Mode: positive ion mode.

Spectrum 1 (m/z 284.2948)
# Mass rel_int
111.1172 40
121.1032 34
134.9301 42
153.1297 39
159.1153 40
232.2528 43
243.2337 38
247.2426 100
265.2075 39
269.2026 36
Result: Composition C18H38NO+; not identified further. Some main peaks are unassigned, so the spectrum may be mixed. It comes off at 352 s.

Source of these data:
Sample origin: Homo sapiens
Mass spectrometer: maXis
Study design: Saliva from children with severe dental caries and caries-free children was profiled by untargeted LC-MS/MS to check whether small-molecule profiles differ with oral health status. The results were compared with biosynthetic gene clusters predicted from oral metagenomes.
Sample metadata: material: saliva; extract: methanol-water (4:1); clinical group: severe dental caries; dentition stage: Mixed; method: C18 reverse phase, ESI positive, maXis
Title: Children Saliva
Keywords: Saliva Childhood Caries Health
Repository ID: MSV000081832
